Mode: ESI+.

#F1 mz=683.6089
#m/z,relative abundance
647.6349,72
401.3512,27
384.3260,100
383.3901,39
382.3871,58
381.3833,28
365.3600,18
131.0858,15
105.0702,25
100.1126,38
Precursor loses HCl to 647.6349. Low-mass fragments fit 131.0858 C10H11+, 105.0702 C8H9+, 100.1126 C6H14N+. tR 580 s.

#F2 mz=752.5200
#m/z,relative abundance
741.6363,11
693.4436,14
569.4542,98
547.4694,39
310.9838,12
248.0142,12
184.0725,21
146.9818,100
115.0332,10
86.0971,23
C40H76NNaO8P+; most likely C40H76NO8P as [M+Na]+. No structure assigned. tR 583 s.

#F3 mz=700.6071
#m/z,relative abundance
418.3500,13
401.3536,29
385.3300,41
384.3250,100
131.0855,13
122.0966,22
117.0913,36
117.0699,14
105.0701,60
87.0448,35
Low-mass fragments fit 122.0966 C8H12N+, 117.0913 C6H13O2+, 117.0699 C9H9+, 105.0701 C8H9+, 87.0448 C4H7O2+. tR 562 s.

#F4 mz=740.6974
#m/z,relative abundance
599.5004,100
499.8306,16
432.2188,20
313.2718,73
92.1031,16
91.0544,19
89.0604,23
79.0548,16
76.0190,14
Low-mass fragments fit 91.0544 C7H7+, 89.0604 C4H9O2+, 79.0548 C6H7+. Often a marker: 91.0544 (benzyl or tropylium), 89.0604 (polyethylene glycol unit); isomers are possible. tR 572 s.

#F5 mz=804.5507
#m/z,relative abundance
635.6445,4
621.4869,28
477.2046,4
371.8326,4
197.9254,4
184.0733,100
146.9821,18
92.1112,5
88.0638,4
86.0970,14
Ion formula probably C44H80NNaO8P+. (p = 0.87). tR 689 s.
Assigned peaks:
  86.0970: C5H12N+
  146.9821: C2H5NaO4P+

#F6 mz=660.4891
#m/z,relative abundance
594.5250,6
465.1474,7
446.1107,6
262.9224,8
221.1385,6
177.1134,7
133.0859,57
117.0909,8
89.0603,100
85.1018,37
[M+NH4]+ of C32H66O12; a weak lead is CCCCCCCCCCOCCOCCOCCOCCOCCOCCOCCOCCOCCOCCOCCO or something close to it. (p = 0.52). tR 608 s.
Assigned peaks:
  85.1018: C6H13+
  89.0603: C4H9O2+
  117.0909: C6H13O2+
  133.0859: C6H13O3+
  177.1134: C8H17O4+
  221.1385: C10H21O5+
Structure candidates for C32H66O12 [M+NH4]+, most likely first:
  CCCCCCCCCCOCCOCCOCCOCCOCCOCCOCCOCCOCCOCCOCCO 0.35
  none of these 0.65

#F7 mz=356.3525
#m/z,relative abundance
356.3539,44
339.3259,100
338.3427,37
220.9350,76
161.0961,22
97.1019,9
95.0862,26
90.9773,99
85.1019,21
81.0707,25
The ion is C22H46NO2+. tR 611 s.

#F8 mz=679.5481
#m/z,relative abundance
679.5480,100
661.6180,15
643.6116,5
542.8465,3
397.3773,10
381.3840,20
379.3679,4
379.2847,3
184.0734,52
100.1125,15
Low-mass fragments fit 100.1125 C6H14N+. tR 581 s.

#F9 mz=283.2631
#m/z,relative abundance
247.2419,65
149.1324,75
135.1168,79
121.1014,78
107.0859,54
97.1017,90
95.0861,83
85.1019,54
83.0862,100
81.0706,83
C18H35O2+; most likely C18H34O2 as [M+H]+. No structure assigned. (p = 0.87). tR 633 s.
Assigned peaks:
  81.0706: C6H9+
  83.0862: C6H11+
  85.1019: C6H13+ (C12H22O2 lost)
  95.0861: C7H11+ (C11H24O2 lost)
  97.1017: C7H13+ (C11H22O2 lost)
  107.0859: C8H11+ (C10H24O2 lost)
  121.1014: C9H13+ (C9H22O2 lost)
  135.1168: C10H15+ (C8H20O2 lost)
  149.1324: C11H17+ (C7H18O2 lost)

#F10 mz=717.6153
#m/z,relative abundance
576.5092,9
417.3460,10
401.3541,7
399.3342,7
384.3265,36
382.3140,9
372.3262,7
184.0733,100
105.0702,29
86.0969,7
Low-mass fragments fit 105.0702 C8H9+, 86.0969 C5H12N+. tR 591 s.

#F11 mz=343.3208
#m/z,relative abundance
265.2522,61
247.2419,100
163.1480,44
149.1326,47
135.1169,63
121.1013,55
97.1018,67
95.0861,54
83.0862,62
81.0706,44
C21H43O3+; most likely C21H42O3 as [M+H]+. No structure assigned. (p = 0.99). tR 656 s.
Assigned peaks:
  81.0706: C6H9+
  83.0862: C6H11+
  95.0861: C7H11+
  97.1018: C7H13+
  121.1013: C9H13+
  135.1169: C10H15+
  149.1326: C11H17+ (C10H26O3 lost)
  163.1480: C12H19+ (C9H24O3 lost)

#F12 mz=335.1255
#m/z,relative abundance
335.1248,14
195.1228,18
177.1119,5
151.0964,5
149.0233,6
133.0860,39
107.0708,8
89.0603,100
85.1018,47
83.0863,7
[M+Na]+ of C19H20O4; a weak lead is c1cc(OCC2CO2)ccc1Cc1ccc(OCC2CO2)cc1 or something close to it. This ion alone may not settle the call. (p = 0.52). tR 677 s.
Assigned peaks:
  83.0863: C6H11+
  85.1018: C6H13+
  107.0708: C4H11O3+
  149.0233: C8H5O3+ (C11H15NaO lost)
  335.1248: precursor

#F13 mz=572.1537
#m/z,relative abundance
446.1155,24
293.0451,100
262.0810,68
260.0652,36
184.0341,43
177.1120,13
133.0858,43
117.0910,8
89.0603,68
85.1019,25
Low-mass fragments fit 89.0603 C4H9O2+, 85.1019 C6H13+. Often a marker: 89.0603 (polyethylene glycol unit); isomers are possible. tR 628 s.

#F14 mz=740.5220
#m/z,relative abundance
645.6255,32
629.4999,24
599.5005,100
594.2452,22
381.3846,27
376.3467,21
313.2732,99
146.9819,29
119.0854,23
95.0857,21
The ion is C41H75NO8P+. tR 563 s.

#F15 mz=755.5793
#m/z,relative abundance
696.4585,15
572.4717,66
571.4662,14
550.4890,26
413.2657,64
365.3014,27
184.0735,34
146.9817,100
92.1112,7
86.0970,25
Low-mass fragments fit 86.0970 C5H12N+. tR 585 s.

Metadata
Sample origin: Homo sapiens
Mass spectrometer: Exactive (Thermo Scientific)
Preparation in this study: Lipids extracted from cells, resuspended in chloroform/methanol 2:1; Ultimate 3000 UHPLC, Accucore C18 reverse phase column, Q Exactive Orbitrap, positive ESI, m/z 250-1800.
Sample metadata: extract: chloroform/methanol; material: hepatoma cells; treatment: palmitate; strain: HepG2
Project: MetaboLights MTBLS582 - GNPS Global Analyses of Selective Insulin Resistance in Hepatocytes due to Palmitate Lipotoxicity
Keywords: Homo sapiens
